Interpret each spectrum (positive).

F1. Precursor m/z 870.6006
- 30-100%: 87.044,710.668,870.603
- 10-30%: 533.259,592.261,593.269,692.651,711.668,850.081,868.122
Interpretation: Fragments with one fitting formula: 87.044 C4H7O2+. tR 9.3 min.

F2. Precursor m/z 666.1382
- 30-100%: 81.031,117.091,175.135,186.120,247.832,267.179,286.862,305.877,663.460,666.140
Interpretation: Likely inorganic or metal-containing ion. This scan alone may not settle the call. (p = 0.69). tR 9.9 min.

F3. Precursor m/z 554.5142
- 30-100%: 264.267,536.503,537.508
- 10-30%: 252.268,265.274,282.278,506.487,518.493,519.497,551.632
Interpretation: Ion formula C34H68NO4+; adduct and structure open. This scan alone may not settle the call. tR 9.5 min.

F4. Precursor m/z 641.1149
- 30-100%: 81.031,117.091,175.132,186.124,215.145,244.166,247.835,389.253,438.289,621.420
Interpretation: Best ion formula, uncertain: C30H25O16+. This scan alone may not settle the call. Much of the strong signal is not assigned to this ion. tR 9.8 min.

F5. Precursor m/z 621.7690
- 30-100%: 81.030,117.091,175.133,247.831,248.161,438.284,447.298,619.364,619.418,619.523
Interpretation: Fragments with one fitting formula: 117.091 C6H13O2+. tR 9.6 min.

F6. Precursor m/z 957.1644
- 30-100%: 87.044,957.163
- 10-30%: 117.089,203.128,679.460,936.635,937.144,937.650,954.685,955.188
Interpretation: Fragments with one fitting formula: 87.044 C4H7O2+. tR 9.9 min.

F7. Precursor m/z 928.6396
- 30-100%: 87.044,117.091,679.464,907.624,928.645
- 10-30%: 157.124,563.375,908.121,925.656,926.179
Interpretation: Fragments with one fitting formula: 117.091 C6H13O2+, 87.044 C4H7O2+. tR 9.6 min.

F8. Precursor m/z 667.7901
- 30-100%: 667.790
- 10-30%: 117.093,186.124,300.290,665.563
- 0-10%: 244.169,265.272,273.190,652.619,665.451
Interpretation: Likely inorganic or metal-containing ion. This scan alone may not settle the call. (p = 0.75). tR 9.9 min.

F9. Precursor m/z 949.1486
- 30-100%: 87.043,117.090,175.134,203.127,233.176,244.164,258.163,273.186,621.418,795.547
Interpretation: No confident match or formula. tR 9.8 min.

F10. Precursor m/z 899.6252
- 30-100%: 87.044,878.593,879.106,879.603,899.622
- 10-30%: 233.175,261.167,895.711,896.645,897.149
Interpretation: Fragments with one fitting formula: 87.044 C4H7O2+. tR 9.5 min.

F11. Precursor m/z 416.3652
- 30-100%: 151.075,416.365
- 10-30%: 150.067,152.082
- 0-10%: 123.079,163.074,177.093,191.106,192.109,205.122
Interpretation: Ranked ion formulas (unconfirmed): C24H51NO2P+ (score 0.18, explains 46%). tR 9.4 min.

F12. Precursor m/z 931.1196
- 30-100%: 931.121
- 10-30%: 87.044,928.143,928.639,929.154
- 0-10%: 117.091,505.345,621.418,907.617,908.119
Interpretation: Fragments with one fitting formula: 117.091 C6H13O2+, 87.044 C4H7O2+. tR 9.6 min.

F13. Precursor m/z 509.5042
- 30-100%: 254.248 [C16H32NO+],282.280 [C18H36NO+],509.505 [C32H65N2O2+ (precursor)]
- 10-30%: 253.263 [C16H33N2+],283.281,299.302
- 0-10%: 271.252,271.273 [C16H35N2O+],272.280,281.296 [C18H37N2+]
Interpretation: Likely N-[2-(tetradecanoylamino)ethyl]hexadecanamide, CCCCCCCCCCCCCCCC(=O)NCCNC(=O)CCCCCCCCCCCCC or a close isomer (C32H64N2O2, [M+H]+). Class: Fatty Acyls. (p = 0.75). tR 9.7 min.
Possible structures for C32H64N2O2 [M+H]+ (probability): N-[2-(tetradecanoylamino)ethyl]hexadecanamide, CCCCCCCCCCCCCCCC(=O)NCCNC(=O)CCCCCCCCCCCCC 0.75; other 0.25

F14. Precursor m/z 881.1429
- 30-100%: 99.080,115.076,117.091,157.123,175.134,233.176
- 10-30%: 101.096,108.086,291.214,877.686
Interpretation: Fragments with one fitting formula: 157.123 C9H17O2+, 117.091 C6H13O2+, 115.076 C6H11O2+, 101.096 C6H13O+, 99.080 C6H11O+. tR 9.3 min.

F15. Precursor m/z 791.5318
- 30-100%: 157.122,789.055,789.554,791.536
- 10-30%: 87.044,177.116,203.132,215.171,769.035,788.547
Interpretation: Fragments with one fitting formula: 157.122 C9H17O2+, 87.044 C4H7O2+. tR 9.4 min.

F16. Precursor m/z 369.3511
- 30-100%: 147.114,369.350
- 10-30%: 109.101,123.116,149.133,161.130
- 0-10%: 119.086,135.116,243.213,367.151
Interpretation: Ion formula C27H45+; adduct and structure open. tR 9.6 min.

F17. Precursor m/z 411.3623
- 30-100%: 411.361 [C29H47O+ (precursor)]
- 10-30%: 97.065 [C6H9O+],109.066 [C7H9O+]
- 0-10%: 81.069,123.116,139.147 [C10H19+],217.195 [C16H25+],271.200,313.256,409.798
Interpretation: Best ion formula, uncertain: C29H47O+. Class: Steroids and steroid derivatives. (p = 0.80). tR 9.4 min.
Possible structures for C29H46O [M+H]+ (probability): C=C(CCC(C)C1CCC2C3CCC4=CC(=O)CCC4(C)C3CCC12C)C(C)(C)C 0.10; Stigmasta-4,22-dien-3-one, CCC(C=CC(C)C1CCC2C3CCC4=CC(=O)CCC4(C)C3CCC12C)C(C)C 0.08; CC=C(CCC(C)C1CCC2C3CCC4=CC(=O)CCC4(C)C3CCC12C)C(C)C 0.06; C=C(CCC(C)C1CCC2C3CCC4=CC(=O)CCC4(C)C3CCC12C)C(C)CC 0.04; C=C(C)C(C)(C)CCC(C)C1CCC2C3CCC4=CC(=O)CCC4(C)C3CCC12C 0.04; other 0.68

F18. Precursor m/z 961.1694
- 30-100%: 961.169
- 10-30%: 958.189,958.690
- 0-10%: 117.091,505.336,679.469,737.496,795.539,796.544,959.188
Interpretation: Unassigned. tR 9.7 min.

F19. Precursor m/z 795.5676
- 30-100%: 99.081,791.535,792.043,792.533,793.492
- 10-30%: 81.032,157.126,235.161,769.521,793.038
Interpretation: Fragments with one fitting formula: 99.081 C6H11O+. tR 9.4 min.

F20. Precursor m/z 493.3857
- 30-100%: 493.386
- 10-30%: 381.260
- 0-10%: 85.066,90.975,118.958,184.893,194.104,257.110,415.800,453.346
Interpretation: Best ion formula, uncertain: C28H54NaO5+. This scan alone may not settle the call. tR 9.5 min.

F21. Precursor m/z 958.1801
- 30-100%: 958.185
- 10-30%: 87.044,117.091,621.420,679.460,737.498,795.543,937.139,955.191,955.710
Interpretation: Fragments with one fitting formula: 117.091 C6H13O2+, 87.044 C4H7O2+. tR 9.8 min.

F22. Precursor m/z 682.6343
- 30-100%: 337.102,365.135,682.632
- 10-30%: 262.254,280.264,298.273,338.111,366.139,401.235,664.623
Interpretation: Ion formula C42H84NO5+; adduct and structure open. tR 9.7 min.

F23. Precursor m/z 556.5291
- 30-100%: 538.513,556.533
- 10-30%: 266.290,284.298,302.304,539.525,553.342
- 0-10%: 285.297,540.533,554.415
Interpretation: Best ion formula, uncertain: C34H70NO4+. tR 9.5 min.

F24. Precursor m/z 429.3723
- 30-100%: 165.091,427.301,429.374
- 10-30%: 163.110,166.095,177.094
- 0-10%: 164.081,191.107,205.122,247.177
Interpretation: Ion formula C29H49O2+; adduct and structure open. This scan alone may not settle the call. tR 9.7 min.

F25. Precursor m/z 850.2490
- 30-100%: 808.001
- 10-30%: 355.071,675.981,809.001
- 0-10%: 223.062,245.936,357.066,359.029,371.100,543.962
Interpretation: Likely siloxane background ion. This scan alone may not settle the call. (p = 0.93). tR 9.5 min.

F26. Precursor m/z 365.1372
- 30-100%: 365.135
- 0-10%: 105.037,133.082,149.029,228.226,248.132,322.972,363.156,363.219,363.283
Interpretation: Best ion formula, uncertain: C20H22NaO5+. This scan alone may not settle the call. tR 9.5 min.

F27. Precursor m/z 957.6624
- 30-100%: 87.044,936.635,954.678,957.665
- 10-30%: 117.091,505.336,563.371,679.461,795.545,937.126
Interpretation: Fragments with one fitting formula: 117.091 C6H13O2+, 87.044 C4H7O2+. tR 9.8 min.

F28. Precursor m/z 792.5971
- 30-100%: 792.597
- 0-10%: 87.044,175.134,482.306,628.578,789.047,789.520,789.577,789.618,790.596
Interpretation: Ion formula C44H83NNaO9+; adduct and structure open. This ion alone may not settle the call. tR 9.7 min.

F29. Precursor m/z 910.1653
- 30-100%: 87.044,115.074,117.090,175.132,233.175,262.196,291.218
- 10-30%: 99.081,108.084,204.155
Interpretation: Fragments with one fitting formula: 99.081 C6H11O+, 87.044 C4H7O2+. tR 9.6 min.

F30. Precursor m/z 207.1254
- 30-100%: 165.114 [C8H13N4+ (loss of C2H2O)],207.124 [C10H15N4O+ (precursor)]
- 10-30%: 124.087 [C6H10N3+ (loss of C4H5NO)],148.086 [C8H10N3+ (loss of C2H5NO)],166.100
- 0-10%: 83.060 [C4H7N2+],149.091
Interpretation: C10H15N4O+; most likely C10H14N4O as [M+H]+. No structure assigned. (p = 0.81). tR 9.6 min.

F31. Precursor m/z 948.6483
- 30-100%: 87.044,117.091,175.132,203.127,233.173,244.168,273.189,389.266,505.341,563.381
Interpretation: Fragments with one fitting formula: 117.091 C6H13O2+, 87.044 C4H7O2+. tR 9.8 min.

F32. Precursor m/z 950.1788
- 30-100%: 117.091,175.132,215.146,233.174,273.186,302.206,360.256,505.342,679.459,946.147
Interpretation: Fragments with one fitting formula: 117.091 C6H13O2+. tR 9.8 min.

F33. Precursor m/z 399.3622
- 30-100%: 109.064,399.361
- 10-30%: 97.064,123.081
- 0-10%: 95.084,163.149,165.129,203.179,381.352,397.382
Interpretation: C28H47O+; most likely C28H46O as [M+H]+. No structure assigned. tR 9.6 min.

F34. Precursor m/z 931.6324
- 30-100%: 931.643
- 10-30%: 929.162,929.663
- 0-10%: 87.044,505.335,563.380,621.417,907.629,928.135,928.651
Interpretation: Fragments with one fitting formula: 87.044 C4H7O2+. tR 9.6 min.

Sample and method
Source: Homo sapiens
Acquired on: maXis
Material: feces
Title: Danone fermentation study
